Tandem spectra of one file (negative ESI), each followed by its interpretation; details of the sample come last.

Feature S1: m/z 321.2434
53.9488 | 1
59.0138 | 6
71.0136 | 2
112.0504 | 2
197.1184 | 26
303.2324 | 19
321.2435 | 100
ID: Tentatively the lipid FA 20:3;O (C20H34O3, [M-H]-). Energy setting: 27.5.
Annotated peaks: m/z 321.2435 C20H33O3- precursor | m/z 197.1184 C11H17O3- | m/z 71.0136 C3H3O2- | m/z 59.0138 C2H3O2-

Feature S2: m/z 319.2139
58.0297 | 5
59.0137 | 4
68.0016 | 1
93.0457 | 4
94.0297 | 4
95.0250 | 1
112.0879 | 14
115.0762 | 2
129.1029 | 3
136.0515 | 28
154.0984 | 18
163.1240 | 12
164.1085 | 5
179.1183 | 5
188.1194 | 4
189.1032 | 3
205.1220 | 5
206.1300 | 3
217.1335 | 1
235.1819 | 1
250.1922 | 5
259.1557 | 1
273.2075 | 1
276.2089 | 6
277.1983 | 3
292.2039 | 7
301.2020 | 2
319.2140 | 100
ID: Ion formula probably C17H27N4O2-. Energy setting: 27.5.
Annotated peaks: m/z 319.2140 C17H27N4O2- precursor | m/z 292.2039 C16H26N3O2- (HCN lost) | m/z 276.2089 C16H26N3O- (HNCO lost) | m/z 250.1922 C14H24N3O- (C3H3NO lost) | m/z 206.1300 C11H16N3O- | m/z 205.1220 C11H15N3O-• | m/z 189.1032 C11H13N2O- | m/z 188.1194 C11H14N3- | m/z 179.1183 C10H15N2O- | m/z 164.1085 C10H14NO- | m/z 163.1240 C10H15N2- | m/z 154.0984 C7H12N3O- | m/z 136.0515 C6H6N3O- | m/z 129.1029 C6H13N2O- | m/z 115.0762 C6H11O2- | m/z 112.0879 C5H10N3- | m/z 94.0297 C5H4NO- | m/z 93.0457 C5H5N2- | m/z 59.0137 C2H3O2- | m/z 58.0297 C2H4NO-

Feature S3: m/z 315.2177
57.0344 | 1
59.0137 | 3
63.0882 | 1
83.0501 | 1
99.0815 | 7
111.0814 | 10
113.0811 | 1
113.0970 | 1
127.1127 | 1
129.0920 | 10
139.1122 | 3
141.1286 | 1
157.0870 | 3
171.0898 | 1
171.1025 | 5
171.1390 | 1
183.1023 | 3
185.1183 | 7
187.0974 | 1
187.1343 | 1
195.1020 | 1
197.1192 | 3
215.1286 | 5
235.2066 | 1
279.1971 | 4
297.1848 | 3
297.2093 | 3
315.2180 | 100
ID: Probably FA 17:1;O3, C17H32O5, as [M-H]-. Energy setting: 27.5.
Annotated peaks: m/z 315.2180 C17H31O5- precursor | m/z 279.1971 C17H27O3- (2 H2O lost) | m/z 235.2066 C16H27O- (CH4O4 lost) | m/z 215.1286 C11H19O4- | m/z 197.1192 C11H17O3- | m/z 187.1343 C10H19O3- | m/z 187.0974 C9H15O4- | m/z 185.1183 C10H17O3- | m/z 183.1023 C10H15O3- | m/z 171.1390 C10H19O2- | m/z 171.1025 C9H15O3- | m/z 157.0870 C8H13O3- | m/z 141.1286 C9H17O- | m/z 139.1122 C9H15O- | m/z 129.0920 C7H13O2- | m/z 127.1127 C8H15O- | m/z 113.0970 C7H13O- | m/z 111.0814 C7H11O- | m/z 99.0815 C6H11O- | m/z 83.0501 C5H7O- | m/z 59.0137 C2H3O2- | m/z 57.0344 C3H5O-

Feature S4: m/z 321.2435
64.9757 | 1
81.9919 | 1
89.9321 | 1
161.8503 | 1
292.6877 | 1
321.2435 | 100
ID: Ion formula probably C20H33O3-. Energy setting: 27.5.

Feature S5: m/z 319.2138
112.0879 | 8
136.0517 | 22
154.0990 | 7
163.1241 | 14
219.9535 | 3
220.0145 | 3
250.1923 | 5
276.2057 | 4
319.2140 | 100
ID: Tentative formulas, best first: C17H27N4O2- 0.69. Top candidate: [M-H]- of C17H28N4O2. Under C17H27N4O2-: peaks explained: 250.1923 C14H24N3O-, 163.1241 C10H15N2-, 154.0990 C7H12N3O-, 136.0517 C6H6N3O-, 112.0879 C5H10N3-. Energy setting: 27.5.

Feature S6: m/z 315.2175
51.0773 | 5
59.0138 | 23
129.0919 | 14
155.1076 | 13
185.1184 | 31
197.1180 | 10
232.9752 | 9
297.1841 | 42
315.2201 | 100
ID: By mass alone: 155.1076 C9H15O2-, 59.0138 C2H3O2-. Energy setting: 27.5.

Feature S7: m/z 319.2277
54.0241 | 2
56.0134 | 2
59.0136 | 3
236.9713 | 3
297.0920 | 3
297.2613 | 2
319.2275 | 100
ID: The ion is C20H31O3-. Energy setting: 27.5.

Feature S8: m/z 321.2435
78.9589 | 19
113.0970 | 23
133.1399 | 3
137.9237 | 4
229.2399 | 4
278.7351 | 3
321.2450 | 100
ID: The ion is C20H33O3-. Energy setting: 27.5.

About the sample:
Source given for the study: Selaginella moellendorffii
Instrument: Q Exactive
Dataset: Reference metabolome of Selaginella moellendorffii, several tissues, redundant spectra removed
